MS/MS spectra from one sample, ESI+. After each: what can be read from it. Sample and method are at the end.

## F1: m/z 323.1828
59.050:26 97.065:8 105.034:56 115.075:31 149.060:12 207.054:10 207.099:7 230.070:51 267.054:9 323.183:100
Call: Ion formula probably C18H27O5+. A better scan would help confirm this. (p = 0.59). RT = 2.4 min.
Assigned peaks: 59.050 C3H7O+; 97.065 C6H9O+; 105.034 C7H5O+; 115.075 C6H11O2+; 149.060 C9H9O2+; 323.183 C18H27O5+ precursor

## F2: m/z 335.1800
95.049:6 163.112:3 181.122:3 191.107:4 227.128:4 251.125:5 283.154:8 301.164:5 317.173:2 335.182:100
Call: Unknown. RT = 2.4 min

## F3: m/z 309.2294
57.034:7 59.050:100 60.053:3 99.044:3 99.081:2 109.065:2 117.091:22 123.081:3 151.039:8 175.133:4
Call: Likely formula C15H32O6 ([M+H]+, ion C15H33O6+). A better scan would help confirm this. (p = 0.73). RT = 2.4 min.
Assigned peaks: 57.034 C3H5O+; 59.050 C3H7O+; 117.091 C6H13O2+; 175.133 C9H19O3+

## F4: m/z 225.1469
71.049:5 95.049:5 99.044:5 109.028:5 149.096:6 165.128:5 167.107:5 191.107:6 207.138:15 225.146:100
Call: Candidate ion formulas, none certain: C13H21O3+ 0.87. Under C13H21O3+: assigned ions: 207.138 C13H19O2+, 191.107 C12H15O2+, 167.107 C10H15O2+, 165.128 C11H17O+, 149.096 C10H13O+, 109.028 C6H5O2+, 99.044 C5H7O2+, 95.049 C6H7O+, 71.049 C4H7O+. RT = 2.4 min

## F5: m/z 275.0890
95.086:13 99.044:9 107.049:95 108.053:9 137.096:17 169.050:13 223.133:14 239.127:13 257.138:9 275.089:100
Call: Candidate ion formulas, none certain: C13H16NaO5+ 0.09. By mass alone: 95.086 C7H11+. RT = 2.4 min

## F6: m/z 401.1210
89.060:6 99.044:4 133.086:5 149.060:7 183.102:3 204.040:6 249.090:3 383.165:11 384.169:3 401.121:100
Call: Likely formula C19H22O8 ([M+Na]+, ion C19H22NaO8+). A better scan would help confirm this. (p = 0.82). RT = 2.3 min.
Assigned peaks: 89.060 C4H9O2+; 99.044 C5H7O2+; 133.086 C6H13O3+; 149.060 C9H9O2+; 183.102 C10H15O3+; 204.040 C9H9NaO4+•; 401.121 C19H22NaO8+ precursor

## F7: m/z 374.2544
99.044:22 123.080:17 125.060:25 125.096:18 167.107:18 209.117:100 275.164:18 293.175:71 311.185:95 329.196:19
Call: Likely formula C19H32O6 ([M+NH4]+, ion C19H36NO6+). (p = 0.84). RT = 2.4 min.
Assigned peaks: 99.044 C5H7O2+; 123.080 C8H11O+; 125.060 C7H9O2+; 125.096 C8H13O+; 167.107 C10H15O2+; 275.164 C17H23O3+ loss of C2H13NO3; 293.175 C17H25O4+ loss of C2H11NO2; 311.185 C17H27O5+ loss of C2H9NO; 329.196 C17H29O6+ loss of C2H7N

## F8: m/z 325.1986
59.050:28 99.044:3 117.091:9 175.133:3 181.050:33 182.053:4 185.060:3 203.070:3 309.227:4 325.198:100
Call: Candidate ion formulas, none certain: C18H29O5+ 0.12. By mass alone: 59.050 C3H7O+. RT = 2.4 min

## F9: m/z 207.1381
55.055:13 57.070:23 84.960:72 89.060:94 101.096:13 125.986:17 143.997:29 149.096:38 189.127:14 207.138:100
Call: Likely formula C13H18O2 ([M+H]+, ion C13H19O2+). (p = 0.81). RT = 2.3 min.
Assigned peaks: 55.055 C4H7+; 57.070 C4H9+; 101.096 C6H13O+; 149.096 C10H13O+ loss of C3H6O; 189.127 C13H17O+ loss of H2O; 207.138 C13H19O2+ precursor

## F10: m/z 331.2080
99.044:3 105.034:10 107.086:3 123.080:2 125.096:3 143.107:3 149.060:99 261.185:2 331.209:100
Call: Ion formula probably C15H32NaO6+. This ion alone may not settle the call. RT = 2.4 min

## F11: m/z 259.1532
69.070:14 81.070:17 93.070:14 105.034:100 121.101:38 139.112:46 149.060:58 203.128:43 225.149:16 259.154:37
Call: Likely formula C13H22O5 ([M+H]+, ion C13H23O5+). (p = 0.73). RT = 2.4 min.
Structure candidates for C13H22O5 [M+H]+, most likely first: 10-(oxiran-2-ylmethoxy)-10-oxodecanoic acid, O=C(O)CCCCCCCCC(=O)OCC1CO1 (9%); O=C1CCCCCCCCC(=O)OCC(O)CO1 (in silico) (3%); none of these (88%)
Assigned peaks: 69.070 C5H9+; 81.070 C6H9+; 93.070 C7H9+; 105.034 C7H5O+; 121.101 C9H13+; 139.112 C9H15O+; 203.128 C10H19O4+ loss of C3H4O; 259.154 C13H23O5+ precursor

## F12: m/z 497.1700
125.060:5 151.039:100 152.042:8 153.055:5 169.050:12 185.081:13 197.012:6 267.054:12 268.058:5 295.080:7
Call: [M+H]+ of C23H28O12; a weak lead is COc1cc(C(=O)OCC2OC(Oc3cc(OC)c(OC)c(OC)c3)C(O)C(O)C2O)ccc1O or something close to it. (p = 0.51). RT = 2.4 min.
Structure candidates for C23H28O12 [M+H]+, most likely first: COc1cc(C(=O)OCC2OC(Oc3cc(OC)c(OC)c(OC)c3)C(O)C(O)C2O)ccc1O (51%); none of these (49%)
Assigned peaks: 125.060 C7H9O2+; 151.039 C8H7O3+; 153.055 C8H9O3+; 169.050 C8H9O4+; 185.081 C9H13O4+; 295.080 C14H15O7+

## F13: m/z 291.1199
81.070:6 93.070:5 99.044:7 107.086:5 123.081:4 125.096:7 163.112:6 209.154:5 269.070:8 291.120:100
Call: Likely formula C14H20O5 ([M+Na]+, ion C14H20NaO5+). (p = 0.79). RT = 2.4 min.
Assigned peaks: 81.070 C6H9+; 93.070 C7H9+; 99.044 C5H7O2+; 107.086 C8H11+; 123.081 C8H11O+; 125.096 C8H13O+; 163.112 C11H15O+; 291.120 C14H20NaO5+ precursor

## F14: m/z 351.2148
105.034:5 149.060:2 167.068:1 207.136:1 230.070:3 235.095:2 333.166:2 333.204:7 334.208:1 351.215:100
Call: Likely formula C18H32O5 ([M+Na]+, ion C18H32NaO5+). (p = 0.74). RT = 2.4 min.
Assigned peaks: 105.034 C7H5O+; 149.060 C9H9O2+; 167.068 C7H12NaO3+; 207.136 C11H20NaO2+; 235.095 C11H16NaO4+; 333.204 C18H30NaO4+ loss of H2O; 351.215 C18H32NaO5+ precursor

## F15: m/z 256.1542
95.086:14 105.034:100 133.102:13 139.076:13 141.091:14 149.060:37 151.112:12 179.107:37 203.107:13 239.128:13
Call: Likely formula C13H18O4 ([M+NH4]+, ion C13H22NO4+). (p = 0.87). RT = 2.4 min.
Assigned peaks: 95.086 C7H11+; 105.034 C7H5O+; 133.102 C10H13+; 139.076 C8H11O2+; 141.091 C8H13O2+; 151.112 C10H15O+; 179.107 C11H15O2+ loss of C2H7NO2; 203.107 C13H15O2+ loss of 2 H2O + NH3; 239.128 C13H19O4+ loss of NH3

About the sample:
Species: Homo sapiens
Instrument: Q Exactive
Method: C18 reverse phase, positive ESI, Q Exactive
Material: arm skin swab
Time: day 5
Extract: ethanol-water (9:1)
